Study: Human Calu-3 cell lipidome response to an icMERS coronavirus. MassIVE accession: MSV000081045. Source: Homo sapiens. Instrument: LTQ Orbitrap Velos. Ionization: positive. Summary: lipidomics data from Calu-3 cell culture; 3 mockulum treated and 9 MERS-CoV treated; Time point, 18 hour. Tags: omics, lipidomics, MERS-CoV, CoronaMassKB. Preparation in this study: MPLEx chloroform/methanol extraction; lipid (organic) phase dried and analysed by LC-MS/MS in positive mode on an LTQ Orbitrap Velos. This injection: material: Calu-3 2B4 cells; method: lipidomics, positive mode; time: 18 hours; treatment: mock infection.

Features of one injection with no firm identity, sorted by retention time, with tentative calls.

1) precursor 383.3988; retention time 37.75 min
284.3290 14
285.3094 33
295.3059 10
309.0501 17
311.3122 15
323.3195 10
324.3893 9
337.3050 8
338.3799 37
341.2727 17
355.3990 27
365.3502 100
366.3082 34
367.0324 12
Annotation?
Ion formula probably C24H51N2O+. A better scan would help confirm this.

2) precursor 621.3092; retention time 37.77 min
215.1696 3
241.1757 7
271.1796 14
279.1063 5
335.1600 18
433.1999 7
453.1438 4
509.2668 33
565.2818 100 C30H47O6P2+ loss of C3H4O
Best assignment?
Ion C33H51O7P2+, likely [M+H]+ of C33H50O7P2; structure open. Likely class: Benzene and substituted derivatives. A better scan would help confirm this.
Possible structures for C33H50O7P2 [M+H]+ (probability): CC(C)(C)c1ccc(OP2OCC3(CO2)COP(=O)(Oc2ccc(C(C)(C)C)cc2C(C)(C)C)OC3)c(C(C)(C)C)c1, p=0.29 | CC(C)(C)c1ccc(OP2(=O)OCC3(CO2)COP(=O)(c2ccc(C(C)(C)C)cc2C(C)(C)C)OC3)c(C(C)(C)C)c1 (in silico), p=0.03 | something else, p=0.68

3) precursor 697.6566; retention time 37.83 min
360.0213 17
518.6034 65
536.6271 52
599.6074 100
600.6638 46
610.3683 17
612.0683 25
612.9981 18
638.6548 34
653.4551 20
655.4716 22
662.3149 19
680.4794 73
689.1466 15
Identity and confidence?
Ion formula probably C44H86N2NaO2+. Another ion of the same compound would help confirm this.

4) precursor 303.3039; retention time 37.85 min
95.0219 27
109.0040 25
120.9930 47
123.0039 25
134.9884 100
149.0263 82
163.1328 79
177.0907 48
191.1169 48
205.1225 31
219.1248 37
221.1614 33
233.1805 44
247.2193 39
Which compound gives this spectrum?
Ion formula C22H39+; adduct and structure open. A better scan would help confirm this.

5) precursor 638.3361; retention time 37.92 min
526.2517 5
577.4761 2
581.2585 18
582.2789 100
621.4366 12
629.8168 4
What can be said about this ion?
Ion formula probably C33H54NO7P2+. Another ion of the same compound would help confirm this.

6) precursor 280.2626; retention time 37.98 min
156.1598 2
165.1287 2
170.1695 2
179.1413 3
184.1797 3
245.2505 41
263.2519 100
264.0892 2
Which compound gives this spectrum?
Ion formula C18H34NO+; adduct and structure open. A better scan would help confirm this. Some main peaks are unassigned, so the spectrum may be mixed.

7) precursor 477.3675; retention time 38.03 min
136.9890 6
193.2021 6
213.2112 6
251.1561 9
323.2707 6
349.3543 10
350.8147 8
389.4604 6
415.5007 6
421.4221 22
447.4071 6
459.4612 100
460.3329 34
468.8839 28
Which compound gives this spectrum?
Ion formula probably C28H49N2O4+. A better scan would help confirm this.

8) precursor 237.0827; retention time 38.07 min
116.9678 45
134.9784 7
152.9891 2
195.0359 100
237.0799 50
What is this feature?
Probably not a sample metabolite as such: calcium adduct ion, CaC8H21O3S+.

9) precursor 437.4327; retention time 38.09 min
95.0852 43 C7H11+
97.1008 65 C7H13+
109.1010 100 C8H13+
111.1166 78 C8H15+
123.1167 72 C9H15+
125.1324 34 C9H17+
127.1117 14 C8H15O+
137.1324 50 C10H17+
149.1322 17 C11H17+
151.1481 66 C11H19+
165.1636 23 C12H21+
191.1792 17 C14H23+
193.1950 15 C14H25+
337.3455 17 C23H45O+ loss of C6H12O
Best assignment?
Ion C29H57O2+, likely [M+H]+ of C29H56O2; structure open.

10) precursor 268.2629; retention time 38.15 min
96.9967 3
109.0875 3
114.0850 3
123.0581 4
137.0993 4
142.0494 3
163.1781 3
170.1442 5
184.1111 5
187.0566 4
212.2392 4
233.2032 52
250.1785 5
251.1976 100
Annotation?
Ion formula C17H34NO+; adduct and structure open. A better scan would help confirm this. Some main peaks are unassigned, so the spectrum may be mixed.

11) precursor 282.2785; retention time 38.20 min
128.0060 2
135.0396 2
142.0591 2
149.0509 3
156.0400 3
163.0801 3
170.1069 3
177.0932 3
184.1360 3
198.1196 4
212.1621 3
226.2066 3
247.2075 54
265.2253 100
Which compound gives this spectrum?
Ion formula C18H36NO+; adduct and structure open. A better scan would help confirm this. Some main peaks are unassigned, so the spectrum may be mixed.

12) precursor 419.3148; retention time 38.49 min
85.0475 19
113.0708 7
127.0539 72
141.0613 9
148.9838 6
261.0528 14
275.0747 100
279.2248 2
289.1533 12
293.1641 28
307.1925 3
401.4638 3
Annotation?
Ion formula probably C26H43O4+. A better scan would help confirm this. Some main peaks are unassigned, so the spectrum may be mixed.

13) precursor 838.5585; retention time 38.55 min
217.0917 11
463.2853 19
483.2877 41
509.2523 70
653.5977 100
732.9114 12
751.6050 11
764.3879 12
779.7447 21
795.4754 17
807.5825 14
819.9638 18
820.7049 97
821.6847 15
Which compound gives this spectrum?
Ion formula probably C46H81NO10P+. Another ion of the same compound would help confirm this.

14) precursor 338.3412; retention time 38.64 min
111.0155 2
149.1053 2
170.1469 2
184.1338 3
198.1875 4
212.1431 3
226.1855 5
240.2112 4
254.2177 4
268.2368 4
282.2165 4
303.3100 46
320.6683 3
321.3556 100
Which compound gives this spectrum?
Ion formula C22H44NO+; adduct and structure open. A better scan would help confirm this. Some main peaks are unassigned, so the spectrum may be mixed.

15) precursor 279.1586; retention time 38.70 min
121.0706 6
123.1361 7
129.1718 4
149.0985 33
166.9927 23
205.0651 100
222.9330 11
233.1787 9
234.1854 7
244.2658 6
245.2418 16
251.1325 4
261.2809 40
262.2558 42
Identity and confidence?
Ion formula C16H23O4+; adduct and structure open. A better scan would help confirm this. Some main peaks are unassigned, so the spectrum may be mixed.

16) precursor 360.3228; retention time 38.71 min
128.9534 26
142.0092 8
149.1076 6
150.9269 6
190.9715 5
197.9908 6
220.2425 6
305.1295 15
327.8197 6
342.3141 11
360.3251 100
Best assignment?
Ion formula C22H43NNaO+; adduct and structure open. Another ion of the same compound would help confirm this.

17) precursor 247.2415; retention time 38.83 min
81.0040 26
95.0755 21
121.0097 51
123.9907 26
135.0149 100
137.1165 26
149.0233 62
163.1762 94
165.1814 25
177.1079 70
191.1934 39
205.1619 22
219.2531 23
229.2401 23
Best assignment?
Ion formula C18H31+; adduct and structure open. A better scan would help confirm this. Some main peaks are unassigned, so the spectrum may be mixed.

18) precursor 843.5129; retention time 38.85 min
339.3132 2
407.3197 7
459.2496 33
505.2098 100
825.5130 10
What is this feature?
Ion formula probably C46H77NaO10P+. A better scan would help confirm this.

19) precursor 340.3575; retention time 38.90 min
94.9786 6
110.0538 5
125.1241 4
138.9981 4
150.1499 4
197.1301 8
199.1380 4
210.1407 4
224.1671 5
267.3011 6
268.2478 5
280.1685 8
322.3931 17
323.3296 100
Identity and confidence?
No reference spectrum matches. Formula candidates: C22H46NO+ (score 0.38, explains 20%).

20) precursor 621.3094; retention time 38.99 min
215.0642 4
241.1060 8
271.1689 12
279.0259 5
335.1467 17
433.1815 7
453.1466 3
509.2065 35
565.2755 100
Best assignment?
Ion formula C33H51O7P2+; adduct and structure open. A better scan would help confirm this. Some main peaks are unassigned, so the spectrum may be mixed.

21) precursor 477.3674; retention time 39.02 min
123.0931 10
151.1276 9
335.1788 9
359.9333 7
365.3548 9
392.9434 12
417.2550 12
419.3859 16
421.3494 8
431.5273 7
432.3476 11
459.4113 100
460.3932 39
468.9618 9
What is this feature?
Ion formula probably C28H49N2O4+. A better scan would help confirm this.

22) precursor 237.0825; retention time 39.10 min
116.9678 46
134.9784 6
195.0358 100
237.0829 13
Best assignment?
Probably not a sample metabolite as such: calcium adduct ion, CaC8H21O3S+.

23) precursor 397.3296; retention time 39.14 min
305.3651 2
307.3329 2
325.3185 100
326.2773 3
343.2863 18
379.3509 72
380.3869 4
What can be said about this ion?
Ion formula C24H45O4+; adduct and structure open. A better scan would help confirm this. Some main peaks are unassigned, so the spectrum may be mixed.

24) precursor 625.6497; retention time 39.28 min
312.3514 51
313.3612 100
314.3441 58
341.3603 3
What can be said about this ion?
Ion formula probably C40H83N2O2+. The selected precursor is its M+2 isotope peak.

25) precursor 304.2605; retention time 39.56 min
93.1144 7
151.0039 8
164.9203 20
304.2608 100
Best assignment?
Ion formula C18H35NNaO+; adduct and structure open. Another ion of the same compound would help confirm this.

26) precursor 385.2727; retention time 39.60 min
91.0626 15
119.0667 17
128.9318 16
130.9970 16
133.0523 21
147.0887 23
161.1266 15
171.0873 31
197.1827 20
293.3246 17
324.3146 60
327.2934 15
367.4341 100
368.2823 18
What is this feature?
Ion formula C25H37O3+; adduct and structure open. A better scan would help confirm this. Some main peaks are unassigned, so the spectrum may be mixed.

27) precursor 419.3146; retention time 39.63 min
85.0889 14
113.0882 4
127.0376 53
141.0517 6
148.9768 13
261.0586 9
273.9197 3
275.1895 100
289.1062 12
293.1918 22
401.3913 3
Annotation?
Ion formula probably C26H43O4+. A better scan would help confirm this. Some main peaks are unassigned, so the spectrum may be mixed.

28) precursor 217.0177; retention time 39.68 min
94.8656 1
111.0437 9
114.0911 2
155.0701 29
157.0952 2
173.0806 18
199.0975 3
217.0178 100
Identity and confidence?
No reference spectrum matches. No formula scored well. Fragments with one fitting formula: 111.0437 C6H7O2+.

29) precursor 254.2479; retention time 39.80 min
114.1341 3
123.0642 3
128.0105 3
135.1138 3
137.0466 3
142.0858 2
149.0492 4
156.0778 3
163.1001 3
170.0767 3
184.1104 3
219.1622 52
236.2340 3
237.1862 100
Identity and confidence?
Ion formula C16H32NO+; adduct and structure open. A better scan would help confirm this. Some main peaks are unassigned, so the spectrum may be mixed.
